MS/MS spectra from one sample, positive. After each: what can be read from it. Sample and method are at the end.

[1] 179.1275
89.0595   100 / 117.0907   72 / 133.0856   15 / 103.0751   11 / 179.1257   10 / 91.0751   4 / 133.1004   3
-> [M+H]+ of C8H18O4; best candidate, uncertain: 2-[2-(2-Ethoxyethoxy)ethoxy]ethanol, CCOCCOCCOCCO. Likely class: Organooxygen compounds. Estimated probability 0.60. It comes off at 2.9 min.
Assigned peaks: 89.0595 C4H9O2+ (C4H10O2 lost) | 103.0751 C5H11O2+ (C3H8O2 lost) | 117.0907 C6H13O2+ (C2H6O2 lost) | 179.1257 precursor
Structure candidates for C8H18O4 [M+H]+, most likely first: 2-[2-(2-Ethoxyethoxy)ethoxy]ethanol, CCOCCOCCOCCO, p=60% | 2-(2-(2-ethoxyethoxy)ethoxy)ethanol, COCCOCCOCCOC, p=10% | not listed, p=30%

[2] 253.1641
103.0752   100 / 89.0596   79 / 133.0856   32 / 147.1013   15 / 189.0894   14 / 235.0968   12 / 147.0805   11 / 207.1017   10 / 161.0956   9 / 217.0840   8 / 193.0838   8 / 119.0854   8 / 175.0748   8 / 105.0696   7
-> Tentatively 2,5,8,11,14-Pentaoxahexadecan-16-ol, COCCOCCOCCOCCOCCO or a related isomer (C11H24O6, [M+H]+). Likely class: Organooxygen compounds. Estimated probability 0.55. It comes off at 3.2 min.
Assigned peaks: 89.0596 C4H9O2+ | 103.0752 C5H11O2+ | 105.0696 C8H9+ | 119.0854 C9H11+ | 147.1013 C7H15O3+
Structure candidates for C11H24O6 [M+H]+, most likely first: 2,5,8,11,14-Pentaoxahexadecan-16-ol, COCCOCCOCCOCCOCCO, p=42% | not listed, p=58%

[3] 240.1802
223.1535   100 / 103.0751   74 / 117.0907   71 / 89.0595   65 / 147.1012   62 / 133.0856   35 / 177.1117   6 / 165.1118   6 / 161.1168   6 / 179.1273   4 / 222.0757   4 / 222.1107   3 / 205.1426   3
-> [M+NH4]+ of C10H22O5; best candidate, uncertain: 3,6,9,12-Tetraoxatetradecan-1-ol, CCOCCOCCOCCOCCO. Likely class: Organooxygen compounds. Estimated probability 0.65. It comes off at 3.4 min.
Assigned peaks: 89.0595 C4H9O2+ | 103.0751 C5H11O2+ | 117.0907 C6H13O2+ | 147.1012 C7H15O3+ (C3H11NO2 lost) | 161.1168 C8H17O3+ (C2H9NO2 lost) | 165.1118 C7H17O4+ (C3H9NO lost) | 177.1117 C8H17O4+ (C2H9NO lost) | 223.1535 C10H23O5+ (NH3 lost)
Structure candidates for C10H22O5 [M+NH4]+, most likely first: 3,6,9,12-Tetraoxatetradecan-1-ol, CCOCCOCCOCCOCCO, p=65% | not listed, p=35%

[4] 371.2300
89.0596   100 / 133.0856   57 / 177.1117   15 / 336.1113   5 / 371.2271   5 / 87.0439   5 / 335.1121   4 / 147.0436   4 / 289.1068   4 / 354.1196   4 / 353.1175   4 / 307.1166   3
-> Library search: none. No formula scored well. Low-mass fragments fit 89.0596 C4H9O2+. It comes off at 3.4 min.

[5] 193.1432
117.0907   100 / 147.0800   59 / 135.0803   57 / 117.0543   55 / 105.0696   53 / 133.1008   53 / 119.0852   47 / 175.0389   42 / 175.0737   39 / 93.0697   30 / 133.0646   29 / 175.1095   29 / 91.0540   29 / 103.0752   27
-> C9H21O4+; most likely C9H20O4 as [M+H]+. No structure assigned. It comes off at 3.2 min.

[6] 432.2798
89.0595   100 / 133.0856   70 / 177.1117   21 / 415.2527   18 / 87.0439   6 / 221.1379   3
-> Likely Nonaethylene glycol, OCCOCCOCCOCCOCCOCCOCCOCCOCCO (C18H38O10, [M+NH4]+). Likely class: Organooxygen compounds. Estimated probability 0.88. It comes off at 3.5 min.
Assigned peaks: 87.0439 C4H7O2+ | 89.0595 C4H9O2+ (*CCOCCO) | 177.1117 C8H17O4+ (*CCOCCOCCOCCO) | 415.2527 C18H39O10+ (NH3 lost)
Structure candidates for C18H38O10 [M+NH4]+, most likely first: Nonaethylene glycol, OCCOCCOCCOCCOCCOCCOCCOCCOCCO, p=88% | not listed, p=12%

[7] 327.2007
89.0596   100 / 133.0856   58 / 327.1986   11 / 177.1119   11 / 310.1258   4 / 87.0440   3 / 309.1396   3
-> Tentatively heptaethylene glycol, OCCOCCOCCOCCOCCOCCOCCO or a related isomer (C14H30O8, [M+H]+). Estimated probability 0.70. It comes off at 3.1 min.
Assigned peaks: 89.0596 C4H9O2+ | 177.1119 C8H17O4+ | 327.1986 precursor
Structure candidates for C14H30O8 [M+H]+, most likely first: heptaethylene glycol, OCCOCCOCCOCCOCCOCCOCCO, p=14% | not listed, p=86%

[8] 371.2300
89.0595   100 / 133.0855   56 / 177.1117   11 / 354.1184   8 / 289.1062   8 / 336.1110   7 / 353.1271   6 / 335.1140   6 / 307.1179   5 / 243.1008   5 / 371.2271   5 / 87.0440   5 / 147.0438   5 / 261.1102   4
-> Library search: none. No formula scored well. Low-mass fragments fit 89.0595 C4H9O2+. It comes off at 3.2 min.

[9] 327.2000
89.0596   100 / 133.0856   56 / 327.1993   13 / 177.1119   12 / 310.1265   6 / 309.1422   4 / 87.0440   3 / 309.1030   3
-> [M+H]+ of C14H30O8; probably heptaethylene glycol, OCCOCCOCCOCCOCCOCCOCCO or a near isomer. Estimated probability 0.70. It comes off at 3.0 min.
Assigned peaks: 89.0596 C4H9O2+ | 177.1119 C8H17O4+ | 327.1993 precursor
Structure candidates for C14H30O8 [M+H]+, most likely first: heptaethylene glycol, OCCOCCOCCOCCOCCOCCOCCO, p=14% | not listed, p=86%

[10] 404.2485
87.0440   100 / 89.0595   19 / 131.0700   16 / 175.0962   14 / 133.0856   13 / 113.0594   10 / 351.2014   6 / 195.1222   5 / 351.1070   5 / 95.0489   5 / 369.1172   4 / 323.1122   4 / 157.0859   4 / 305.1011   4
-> Best ion formula, uncertain: C16H38NO10+. Another ion of the same compound would help confirm this. Estimated probability 0.64. It comes off at 3.1 min.
Assigned peaks: 87.0440 C4H7O2+ | 89.0595 C4H9O2+ | 95.0489 C6H7O+ | 113.0594 C6H9O2+ | 131.0700 C6H11O3+ | 157.0859 C8H13O3+ | 175.0962 C8H15O4+ | 195.1222 C8H19O5+ | 351.2014 C16H31O8+ (2 H2O + NH3 lost)

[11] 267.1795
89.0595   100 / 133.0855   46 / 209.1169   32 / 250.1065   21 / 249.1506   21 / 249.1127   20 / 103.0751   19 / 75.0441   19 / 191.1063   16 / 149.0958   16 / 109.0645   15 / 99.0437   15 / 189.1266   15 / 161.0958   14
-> C12H27O6+; most likely C12H26O6 as [M+H]+. No structure assigned. Estimated probability 0.88. It comes off at 3.6 min.
Assigned peaks: 75.0441 C3H7O2+ | 89.0595 C4H9O2+ | 99.0437 C5H7O2+ | 103.0751 C5H11O2+ | 109.0645 C7H9O+ | 149.0958 C10H13O+

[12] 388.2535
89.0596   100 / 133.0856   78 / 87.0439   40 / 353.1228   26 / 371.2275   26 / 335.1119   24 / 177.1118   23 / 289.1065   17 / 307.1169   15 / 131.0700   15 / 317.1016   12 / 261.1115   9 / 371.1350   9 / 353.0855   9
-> C16H38NO9+; most likely C16H34O9 as [M+NH4]+. No structure assigned. Likely class: Organooxygen compounds. A better scan would help confirm this. Estimated probability 0.83. It comes off at 2.9 min.
Assigned peaks: 87.0439 C4H7O2+ | 89.0596 C4H9O2+ | 131.0700 C6H11O3+ | 177.1118 C8H17O4+ | 371.2275 C16H35O9+ (NH3 lost)
Structure candidates for C16H34O9 [M+NH4]+, most likely first: Octaethylene glycol, OCCOCCOCCOCCOCCOCCOCCOCCO, p=30% | COC(COCCOCCOCCOCCOCCOCCO)OC, p=12% | not listed, p=58%

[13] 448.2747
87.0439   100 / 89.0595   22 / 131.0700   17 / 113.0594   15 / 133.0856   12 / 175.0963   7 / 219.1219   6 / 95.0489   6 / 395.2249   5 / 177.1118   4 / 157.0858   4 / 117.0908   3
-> Best ion formula, uncertain: C18H42NO11+. Estimated probability 0.66. It comes off at 3.3 min.
Assigned peaks: 87.0439 C4H7O2+ | 89.0595 C4H9O2+ | 95.0489 C6H7O+ | 113.0594 C6H9O2+ | 131.0700 C6H11O3+ | 175.0963 C8H15O4+ | 177.1118 C8H17O4+ | 219.1219 C10H19O5+

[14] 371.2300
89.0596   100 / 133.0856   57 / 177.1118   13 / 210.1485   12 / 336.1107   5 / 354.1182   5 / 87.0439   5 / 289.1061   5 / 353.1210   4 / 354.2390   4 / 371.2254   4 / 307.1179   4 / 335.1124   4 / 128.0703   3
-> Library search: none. No formula scored well. Low-mass fragments fit 89.0596 C4H9O2+. It comes off at 3.3 min.

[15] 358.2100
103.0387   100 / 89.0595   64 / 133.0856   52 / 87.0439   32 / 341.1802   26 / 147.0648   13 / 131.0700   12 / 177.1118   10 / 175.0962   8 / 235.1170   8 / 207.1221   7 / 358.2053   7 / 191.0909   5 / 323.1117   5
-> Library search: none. No formula scored well. Low-mass fragments fit 147.0648 C6H11O4+, 131.0700 C6H11O3+, 103.0387 C4H7O3+, 89.0595 C4H9O2+, 87.0439 C4H7O2+. It comes off at 3.0 min.

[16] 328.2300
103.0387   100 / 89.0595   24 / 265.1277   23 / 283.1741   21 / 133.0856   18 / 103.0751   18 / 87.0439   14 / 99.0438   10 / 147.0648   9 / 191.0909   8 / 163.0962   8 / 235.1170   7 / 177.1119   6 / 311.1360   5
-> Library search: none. No formula scored well. Low-mass fragments fit 103.0751 C5H11O2+, 103.0387 C4H7O3+, 99.0438 C5H7O2+, 89.0595 C4H9O2+, 87.0439 C4H7O2+. It comes off at 2.8 min.

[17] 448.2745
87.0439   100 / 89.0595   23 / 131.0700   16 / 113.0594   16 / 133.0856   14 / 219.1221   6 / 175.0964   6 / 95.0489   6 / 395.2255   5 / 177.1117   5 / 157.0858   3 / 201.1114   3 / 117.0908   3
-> Best ion formula, uncertain: C18H42NO11+. Estimated probability 0.66. It comes off at 3.4 min.
Assigned peaks: 87.0439 C4H7O2+ | 89.0595 C4H9O2+ | 95.0489 C6H7O+ | 113.0594 C6H9O2+ | 131.0700 C6H11O3+ | 175.0964 C8H15O4+ | 177.1117 C8H17O4+ | 219.1221 C10H19O5+ | 395.2255 C18H35O9+ (2 H2O + NH3 lost)

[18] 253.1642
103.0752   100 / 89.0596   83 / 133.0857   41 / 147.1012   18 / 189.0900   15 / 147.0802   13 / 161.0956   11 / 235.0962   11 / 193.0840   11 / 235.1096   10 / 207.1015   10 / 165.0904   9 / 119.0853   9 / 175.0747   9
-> Tentatively 2,5,8,11,14-Pentaoxahexadecan-16-ol, COCCOCCOCCOCCOCCO or a related isomer (C11H24O6, [M+H]+). Likely class: Organooxygen compounds. Estimated probability 0.55. It comes off at 3.0 min.
Assigned peaks: 89.0596 C4H9O2+ | 103.0752 C5H11O2+ | 119.0853 C9H11+ | 147.1012 C7H15O3+ | 165.0904 C10H13O2+ (CH12O4 lost)
Structure candidates for C11H24O6 [M+H]+, most likely first: 2,5,8,11,14-Pentaoxahexadecan-16-ol, COCCOCCOCCOCCOCCO, p=21% | not listed, p=79%

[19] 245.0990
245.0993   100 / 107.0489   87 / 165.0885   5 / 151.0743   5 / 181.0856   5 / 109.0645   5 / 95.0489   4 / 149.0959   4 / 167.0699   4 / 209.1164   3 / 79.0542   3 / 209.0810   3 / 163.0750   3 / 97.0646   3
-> C9H18NaO6+; most likely C9H18O6 as [M+Na]+. No structure assigned. Another ion of the same compound would help confirm this. Estimated probability 0.79. It comes off at 2.7 min.
Assigned peaks: 95.0489 C6H7O+ | 107.0489 C7H7O+ | 109.0645 C7H9O+ | 151.0743 C9H11O2+ (H7NaO4 lost) | 165.0885 C8H14NaO2+ (CH4O4 lost) | 167.0699 C9H11O3+ (H7NaO3 lost) | 245.0993 precursor

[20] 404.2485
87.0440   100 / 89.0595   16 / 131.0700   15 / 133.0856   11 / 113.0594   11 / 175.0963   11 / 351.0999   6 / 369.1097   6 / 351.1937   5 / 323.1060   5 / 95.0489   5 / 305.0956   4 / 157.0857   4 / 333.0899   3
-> Best ion formula, uncertain: C16H38NO10+. Another ion of the same compound would help confirm this. Estimated probability 0.55. It comes off at 3.0 min.
Assigned peaks: 87.0440 C4H7O2+ | 89.0595 C4H9O2+ | 95.0489 C6H7O+ | 113.0594 C6H9O2+ | 131.0700 C6H11O3+ | 175.0963 C8H15O4+

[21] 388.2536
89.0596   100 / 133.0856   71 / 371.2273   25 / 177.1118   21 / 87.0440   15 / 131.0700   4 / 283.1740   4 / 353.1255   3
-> Likely Octaethylene glycol, OCCOCCOCCOCCOCCOCCOCCOCCO (C16H34O9, [M+NH4]+). Likely class: Organooxygen compounds. Estimated probability 0.90. It comes off at 3.1 min.
Assigned peaks: 87.0440 C4H7O2+ | 89.0596 C4H9O2+ (*CCOCCO) | 131.0700 C6H11O3+ | 177.1118 C8H17O4+ (*CCOCCOCCOCCO) | 371.2273 C16H35O9+ (NH3 lost)
Structure candidates for C16H34O9 [M+NH4]+, most likely first: Octaethylene glycol, OCCOCCOCCOCCOCCOCCOCCOCCO, p=90% | not listed, p=10%

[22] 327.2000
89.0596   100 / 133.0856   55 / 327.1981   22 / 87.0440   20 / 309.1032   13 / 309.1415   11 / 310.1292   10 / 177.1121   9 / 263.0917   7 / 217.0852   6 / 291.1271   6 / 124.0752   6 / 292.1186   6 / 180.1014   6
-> Tentatively heptaethylene glycol, OCCOCCOCCOCCOCCOCCOCCO or a related isomer (C14H30O8, [M+H]+). Estimated probability 0.68. It comes off at 2.8 min.
Assigned peaks: 87.0440 C4H7O2+ | 89.0596 C4H9O2+ | 177.1121 C8H17O4+ | 327.1981 precursor
Structure candidates for C14H30O8 [M+H]+, most likely first: heptaethylene glycol, OCCOCCOCCOCCOCCOCCOCCO, p=13% | not listed, p=87%

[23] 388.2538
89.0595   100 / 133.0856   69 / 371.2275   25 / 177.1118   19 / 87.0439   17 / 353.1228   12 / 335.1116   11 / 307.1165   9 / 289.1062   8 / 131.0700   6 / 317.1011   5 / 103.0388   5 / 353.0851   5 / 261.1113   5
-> Likely Octaethylene glycol, OCCOCCOCCOCCOCCOCCOCCOCCO (C16H34O9, [M+NH4]+). Likely class: Organooxygen compounds. Estimated probability 0.88. It comes off at 3.1 min.
Assigned peaks: 87.0439 C4H7O2+ | 89.0595 C4H9O2+ (*CCOCCO) | 103.0388 C4H7O3+ | 131.0700 C6H11O3+ | 177.1118 C8H17O4+ (*CCOCCOCCOCCO) | 371.2275 C16H35O9+ (NH3 lost)
Structure candidates for C16H34O9 [M+NH4]+, most likely first: Octaethylene glycol, OCCOCCOCCOCCOCCOCCOCCOCCO, p=88% | not listed, p=12%

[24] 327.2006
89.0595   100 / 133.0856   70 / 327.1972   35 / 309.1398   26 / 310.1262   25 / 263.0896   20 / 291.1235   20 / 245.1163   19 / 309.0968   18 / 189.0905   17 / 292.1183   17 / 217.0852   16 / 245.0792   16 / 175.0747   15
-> Tentatively heptaethylene glycol, OCCOCCOCCOCCOCCOCCOCCO or a related isomer (C14H30O8, [M+H]+). Estimated probability 0.66. It comes off at 3.3 min.
Assigned peaks: 89.0595 C4H9O2+ | 175.0747 C11H11O2+ | 327.1972 precursor
Structure candidates for C14H30O8 [M+H]+, most likely first: heptaethylene glycol, OCCOCCOCCOCCOCCOCCOCCO, p=13% | not listed, p=87%

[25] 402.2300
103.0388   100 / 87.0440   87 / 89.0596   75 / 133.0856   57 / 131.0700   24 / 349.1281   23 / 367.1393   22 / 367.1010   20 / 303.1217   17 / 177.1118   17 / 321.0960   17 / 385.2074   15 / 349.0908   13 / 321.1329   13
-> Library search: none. Candidate ion formulas, none certain: C20H36NO5S+ (49% of fragment height). Assuming C20H36NO5S+: peaks explained: 131.0700 C6H11O3+, 103.0388 C4H7O3+, 87.0440 C4H7O2+. It comes off at 3.1 min.

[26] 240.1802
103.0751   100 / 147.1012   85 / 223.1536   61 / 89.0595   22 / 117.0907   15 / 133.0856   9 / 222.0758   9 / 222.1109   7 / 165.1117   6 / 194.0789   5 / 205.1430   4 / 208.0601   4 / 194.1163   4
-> [M+NH4]+ of C10H22O5; best candidate, uncertain: Tetraglyme, COCCOCCOCCOCCOC. Likely class: Organooxygen compounds. Estimated probability 0.64. It comes off at 3.3 min.
Assigned peaks: 89.0595 C4H9O2+ | 103.0751 C5H11O2+ | 117.0907 C6H13O2+ | 147.1012 C7H15O3+ (C3H11NO2 lost) | 165.1117 C7H17O4+ (C3H9NO lost) | 223.1536 C10H23O5+ (NH3 lost)
Structure candidates for C10H22O5 [M+NH4]+, most likely first: Tetraglyme, COCCOCCOCCOCCOC, p=64% | 2-[2-[2-(3-methoxypropoxy)ethoxy]ethoxy]ethanol, COCCCOCCOCCOCCO, p=5% | OCCCOCCCOCCOCCO (in silico), p=3% | not listed, p=28%

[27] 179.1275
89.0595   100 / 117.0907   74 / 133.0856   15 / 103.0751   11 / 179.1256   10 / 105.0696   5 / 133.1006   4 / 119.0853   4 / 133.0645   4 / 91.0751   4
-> Tentatively 2-[2-(2-Ethoxyethoxy)ethoxy]ethanol, CCOCCOCCOCCO or a related isomer (C8H18O4, [M+H]+). Likely class: Organooxygen compounds. Estimated probability 0.56. It comes off at 2.8 min.
Assigned peaks: 89.0595 C4H9O2+ (C4H10O2 lost) | 103.0751 C5H11O2+ (C3H8O2 lost) | 117.0907 C6H13O2+ (C2H6O2 lost) | 179.1256 precursor
Structure candidates for C8H18O4 [M+H]+, most likely first: 2-[2-(2-Ethoxyethoxy)ethoxy]ethanol, CCOCCOCCOCCO, p=28% | not listed, p=72%

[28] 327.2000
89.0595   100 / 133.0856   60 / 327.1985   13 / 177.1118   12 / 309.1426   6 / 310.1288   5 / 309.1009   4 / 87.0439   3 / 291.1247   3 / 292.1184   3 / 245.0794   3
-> [M+H]+ of C14H30O8; probably heptaethylene glycol, OCCOCCOCCOCCOCCOCCOCCO or a near isomer. Estimated probability 0.70. It comes off at 2.9 min.
Assigned peaks: 89.0595 C4H9O2+ | 177.1118 C8H17O4+ | 327.1985 precursor
Structure candidates for C14H30O8 [M+H]+, most likely first: heptaethylene glycol, OCCOCCOCCOCCOCCOCCOCCO, p=14% | not listed, p=86%

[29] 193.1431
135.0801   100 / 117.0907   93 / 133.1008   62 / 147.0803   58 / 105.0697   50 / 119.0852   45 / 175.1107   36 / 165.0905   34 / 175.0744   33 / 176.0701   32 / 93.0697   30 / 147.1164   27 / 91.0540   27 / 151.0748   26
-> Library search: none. No formula scored well. Low-mass fragments fit 117.0907 C6H13O2+. It comes off at 3.4 min.
